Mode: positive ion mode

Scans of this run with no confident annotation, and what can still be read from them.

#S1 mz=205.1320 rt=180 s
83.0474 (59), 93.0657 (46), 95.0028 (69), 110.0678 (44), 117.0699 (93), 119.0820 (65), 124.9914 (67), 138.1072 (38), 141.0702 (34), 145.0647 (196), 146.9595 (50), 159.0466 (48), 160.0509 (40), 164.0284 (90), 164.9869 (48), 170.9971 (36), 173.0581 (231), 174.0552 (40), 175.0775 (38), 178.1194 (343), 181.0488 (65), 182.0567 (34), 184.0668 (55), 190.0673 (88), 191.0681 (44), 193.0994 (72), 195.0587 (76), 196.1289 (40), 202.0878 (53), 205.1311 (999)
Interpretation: Ion formula probably C10H18N2NaO+. This scan alone may not settle the call.

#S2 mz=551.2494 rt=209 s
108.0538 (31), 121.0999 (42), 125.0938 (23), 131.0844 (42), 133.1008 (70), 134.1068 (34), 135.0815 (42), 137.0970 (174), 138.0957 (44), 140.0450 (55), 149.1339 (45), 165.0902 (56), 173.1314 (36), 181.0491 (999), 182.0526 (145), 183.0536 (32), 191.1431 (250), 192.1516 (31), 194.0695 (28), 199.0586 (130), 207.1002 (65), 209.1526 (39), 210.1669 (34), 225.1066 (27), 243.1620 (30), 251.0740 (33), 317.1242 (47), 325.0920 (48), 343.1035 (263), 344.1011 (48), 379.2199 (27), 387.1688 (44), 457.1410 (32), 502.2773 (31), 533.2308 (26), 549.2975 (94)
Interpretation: By mass alone: 140.0450 C5H6N3O2+, 133.1008 C10H13+.

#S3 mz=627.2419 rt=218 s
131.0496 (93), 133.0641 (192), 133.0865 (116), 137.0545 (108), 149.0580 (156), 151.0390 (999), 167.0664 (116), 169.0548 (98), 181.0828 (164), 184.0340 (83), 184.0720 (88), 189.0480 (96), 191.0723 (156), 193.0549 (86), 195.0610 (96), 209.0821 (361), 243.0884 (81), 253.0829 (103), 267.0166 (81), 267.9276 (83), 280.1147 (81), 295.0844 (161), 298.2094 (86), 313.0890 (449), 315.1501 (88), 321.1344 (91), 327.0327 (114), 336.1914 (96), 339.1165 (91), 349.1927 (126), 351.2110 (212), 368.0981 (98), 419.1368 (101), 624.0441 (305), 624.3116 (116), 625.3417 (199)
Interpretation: The ion is C33H39O12+. This scan alone may not settle the call.

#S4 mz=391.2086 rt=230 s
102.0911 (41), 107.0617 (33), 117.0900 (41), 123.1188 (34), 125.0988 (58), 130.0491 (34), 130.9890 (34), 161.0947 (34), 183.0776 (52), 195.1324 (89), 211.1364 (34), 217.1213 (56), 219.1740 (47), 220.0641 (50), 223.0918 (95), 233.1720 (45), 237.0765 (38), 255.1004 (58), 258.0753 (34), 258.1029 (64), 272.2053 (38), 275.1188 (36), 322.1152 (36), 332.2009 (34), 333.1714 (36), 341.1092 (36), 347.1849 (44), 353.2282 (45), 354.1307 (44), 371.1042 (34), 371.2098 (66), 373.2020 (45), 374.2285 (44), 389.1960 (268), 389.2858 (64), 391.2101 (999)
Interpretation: Ion formula probably C20H32NaO6+.

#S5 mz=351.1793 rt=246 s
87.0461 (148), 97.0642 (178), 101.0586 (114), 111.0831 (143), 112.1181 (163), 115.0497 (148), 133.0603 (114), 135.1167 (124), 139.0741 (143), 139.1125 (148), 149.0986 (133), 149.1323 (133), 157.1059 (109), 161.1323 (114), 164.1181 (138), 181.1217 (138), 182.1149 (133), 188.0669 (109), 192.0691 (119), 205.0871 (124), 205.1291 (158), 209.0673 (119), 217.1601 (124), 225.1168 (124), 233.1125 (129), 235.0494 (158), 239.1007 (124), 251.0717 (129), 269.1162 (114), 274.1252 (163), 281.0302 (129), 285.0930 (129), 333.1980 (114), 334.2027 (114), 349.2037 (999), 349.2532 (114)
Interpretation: By mass alone: 164.1181 C9H14N3+, 161.1323 C12H17+, 149.1323 C11H17+, 135.1167 C10H15+, 115.0497 C4H7N2O2+.

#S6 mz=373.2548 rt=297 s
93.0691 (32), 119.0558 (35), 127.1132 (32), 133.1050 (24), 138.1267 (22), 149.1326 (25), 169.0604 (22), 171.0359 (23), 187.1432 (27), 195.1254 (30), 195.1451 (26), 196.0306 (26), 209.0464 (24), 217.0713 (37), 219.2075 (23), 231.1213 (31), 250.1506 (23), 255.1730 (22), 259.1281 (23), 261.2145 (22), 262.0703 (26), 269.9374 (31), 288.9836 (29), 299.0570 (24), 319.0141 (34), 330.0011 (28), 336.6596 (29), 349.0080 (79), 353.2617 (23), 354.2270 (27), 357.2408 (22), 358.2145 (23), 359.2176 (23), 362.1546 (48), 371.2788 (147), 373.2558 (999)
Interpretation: By mass alone: 169.0604 C7H9N2O3+, 149.1326 C11H17+.

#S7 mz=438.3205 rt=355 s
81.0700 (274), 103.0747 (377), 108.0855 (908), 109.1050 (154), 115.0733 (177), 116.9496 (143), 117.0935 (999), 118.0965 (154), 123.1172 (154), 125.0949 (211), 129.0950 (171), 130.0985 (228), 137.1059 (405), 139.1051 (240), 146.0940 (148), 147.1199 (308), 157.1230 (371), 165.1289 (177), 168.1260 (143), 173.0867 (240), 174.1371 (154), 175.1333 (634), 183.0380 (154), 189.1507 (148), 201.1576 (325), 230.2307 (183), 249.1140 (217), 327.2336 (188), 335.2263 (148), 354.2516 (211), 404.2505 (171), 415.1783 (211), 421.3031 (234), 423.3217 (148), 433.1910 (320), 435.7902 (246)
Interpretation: Ion formula probably C25H44NO5+. This scan alone may not settle the call.

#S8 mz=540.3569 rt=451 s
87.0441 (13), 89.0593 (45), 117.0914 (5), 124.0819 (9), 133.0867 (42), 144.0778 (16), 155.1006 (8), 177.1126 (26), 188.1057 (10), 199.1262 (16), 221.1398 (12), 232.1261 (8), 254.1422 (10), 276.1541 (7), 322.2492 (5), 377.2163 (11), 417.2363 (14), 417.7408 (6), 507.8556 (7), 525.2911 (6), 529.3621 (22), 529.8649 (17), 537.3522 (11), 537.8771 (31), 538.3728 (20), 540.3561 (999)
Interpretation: By mass alone: 117.0914 C6H13O2+, 89.0593 C4H9O2+, 87.0441 C4H7O2+. Commonly read as 89.0593 (polyethylene glycol unit), though other structures fit.
